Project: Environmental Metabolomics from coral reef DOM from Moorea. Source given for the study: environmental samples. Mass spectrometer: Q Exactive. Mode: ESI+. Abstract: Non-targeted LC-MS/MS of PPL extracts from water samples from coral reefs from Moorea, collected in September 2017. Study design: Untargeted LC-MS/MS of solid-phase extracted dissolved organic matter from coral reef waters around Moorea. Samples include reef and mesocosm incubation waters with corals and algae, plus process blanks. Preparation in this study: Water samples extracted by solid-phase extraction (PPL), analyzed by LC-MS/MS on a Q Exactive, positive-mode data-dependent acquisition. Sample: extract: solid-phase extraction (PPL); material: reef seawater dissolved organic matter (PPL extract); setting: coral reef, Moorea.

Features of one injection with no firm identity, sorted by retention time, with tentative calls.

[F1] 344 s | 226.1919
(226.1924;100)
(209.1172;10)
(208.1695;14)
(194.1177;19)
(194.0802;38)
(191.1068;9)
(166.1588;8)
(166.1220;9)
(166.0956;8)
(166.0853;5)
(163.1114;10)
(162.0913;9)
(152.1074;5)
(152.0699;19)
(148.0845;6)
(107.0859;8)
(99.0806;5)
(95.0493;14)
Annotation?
Ion formula probably C12H24N3O+. Another ion of the same compound would help confirm this.

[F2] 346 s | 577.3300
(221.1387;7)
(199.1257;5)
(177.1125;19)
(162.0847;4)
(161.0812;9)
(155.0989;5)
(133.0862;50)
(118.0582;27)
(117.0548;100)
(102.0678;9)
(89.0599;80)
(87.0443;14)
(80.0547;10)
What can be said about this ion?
Small ions: 133.0862 C6H13O3+, 117.0548 C5H9O3+, 89.0599 C4H9O2+, 87.0443 C4H7O2+. Possible markers: 133.0862 (polyethylene glycol unit), 89.0599 (polyethylene glycol unit). Ranked ion formulas (unconfirmed): C32H50O7P+, score 0.26. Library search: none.

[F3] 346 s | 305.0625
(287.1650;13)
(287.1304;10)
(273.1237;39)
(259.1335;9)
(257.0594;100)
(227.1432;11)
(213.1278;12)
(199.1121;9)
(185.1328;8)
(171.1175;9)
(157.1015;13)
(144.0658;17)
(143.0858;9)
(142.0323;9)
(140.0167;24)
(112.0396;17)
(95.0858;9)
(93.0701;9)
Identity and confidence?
Ion formula probably C11H17N2O4S2+. This scan alone may not settle the call.
Peak formulas, by exact mass: 93.0701 = C7H9+ | 95.0858 = C7H11+ | 112.0396 = C5H6NO2+ | 140.0167 = C6H6NOS+ | 142.0323 = C6H8NOS+ | 143.0858 = C11H11+ | 144.0658 = C6H10NO3+ | 257.0594 = C10H13N2O4S+ (CH4S lost)

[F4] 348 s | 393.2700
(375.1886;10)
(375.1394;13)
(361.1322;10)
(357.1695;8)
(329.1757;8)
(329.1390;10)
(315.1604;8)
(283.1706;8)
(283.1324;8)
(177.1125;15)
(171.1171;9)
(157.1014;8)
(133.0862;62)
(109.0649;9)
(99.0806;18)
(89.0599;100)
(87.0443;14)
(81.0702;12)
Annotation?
Small ions: 171.1171 C13H15+, 157.1014 C12H13+, 133.0862 C6H13O3+, 109.0649 C7H9O+, 99.0806 C6H11O+, 89.0599 C4H9O2+, 87.0443 C4H7O2+, 81.0702 C6H9+. Possible markers: 133.0862 (polyethylene glycol unit), 89.0599 (polyethylene glycol unit). No confident formula. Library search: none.

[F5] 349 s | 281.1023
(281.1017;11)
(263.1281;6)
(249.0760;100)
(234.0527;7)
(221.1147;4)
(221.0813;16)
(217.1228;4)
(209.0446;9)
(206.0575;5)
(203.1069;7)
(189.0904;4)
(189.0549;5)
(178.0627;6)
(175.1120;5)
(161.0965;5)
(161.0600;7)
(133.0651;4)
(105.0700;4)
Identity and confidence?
Likely formula C14H16O6 ([M+H]+, ion C14H17O6+).
Peak formulas, by exact mass: 105.0700 = C8H9+ | 133.0651 = C9H9O+ | 161.0600 = C10H9O2+ | 161.0965 = C11H13O+ | 175.1120 = C12H15O+ | 189.0549 = C11H9O3+ (C3H8O3 lost) | 189.0904 = C12H13O2+ (C2H4O4 lost) | 203.1069 = C13H15O2+ (CH2O4 lost) | 209.0446 = C10H9O5+ (C4H8O lost) | 221.0813 = C12H13O4+ (C2H4O2 lost) | 249.0760 = C13H13O5+ (CH4O lost) | 281.1017 = C14H17O6+ (precursor)

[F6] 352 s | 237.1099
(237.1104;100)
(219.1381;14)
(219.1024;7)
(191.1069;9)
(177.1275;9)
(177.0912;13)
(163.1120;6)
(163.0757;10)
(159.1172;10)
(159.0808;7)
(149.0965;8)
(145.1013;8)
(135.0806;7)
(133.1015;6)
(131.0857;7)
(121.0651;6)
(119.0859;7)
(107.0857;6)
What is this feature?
Ion formula probably C11H18NaO4+.
Peak formulas, by exact mass: 107.0857 = C8H11+ | 119.0859 = C9H11+ | 121.0651 = C8H9O+ | 131.0857 = C10H11+ | 133.1015 = C10H13+ | 135.0806 = C9H11O+ | 145.1013 = C11H13+ (H5NaO4 lost) | 149.0965 = C10H13O+ (CH5NaO3 lost) | 159.0808 = C11H11O+ (H7NaO3 lost) | 163.0757 = C10H11O2+ (CH7NaO2 lost) | 163.1120 = C11H15O+ (H3NaO3 lost) | 177.0912 = C11H13O2+ (H5NaO2 lost) | 237.1104 = C11H18NaO4+ (precursor)

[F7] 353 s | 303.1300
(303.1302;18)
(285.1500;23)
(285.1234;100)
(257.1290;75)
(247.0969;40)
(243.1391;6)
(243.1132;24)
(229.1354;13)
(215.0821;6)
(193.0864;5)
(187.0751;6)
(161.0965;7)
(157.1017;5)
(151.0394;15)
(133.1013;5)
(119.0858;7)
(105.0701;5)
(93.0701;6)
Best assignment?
Small ions: 133.1013 C10H13+, 119.0858 C9H11+, 105.0701 C8H9+, 93.0701 C7H9+. No confident formula. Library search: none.

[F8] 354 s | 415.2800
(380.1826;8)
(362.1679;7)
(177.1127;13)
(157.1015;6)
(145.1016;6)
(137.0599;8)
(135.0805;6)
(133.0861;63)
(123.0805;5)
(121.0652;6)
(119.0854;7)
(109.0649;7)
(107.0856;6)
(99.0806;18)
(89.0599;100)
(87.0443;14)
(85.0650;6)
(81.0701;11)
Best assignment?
Small ions: 157.1015 C12H13+, 145.1016 C11H13+, 135.0805 C9H11O+, 133.0861 C6H13O3+, 123.0805 C8H11O+, 121.0652 C8H9O+, 119.0854 C9H11+, 109.0649 C7H9O+, 107.0856 C8H11+, 99.0806 C6H11O+, 89.0599 C4H9O2+, 87.0443 C4H7O2+, 85.0650 C5H9O+, 81.0701 C6H9+. Possible markers: 133.0861 (polyethylene glycol unit), 89.0599 (polyethylene glycol unit). Ranked ion formulas (unconfirmed): C21H39N2O6+, score 0.18. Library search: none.
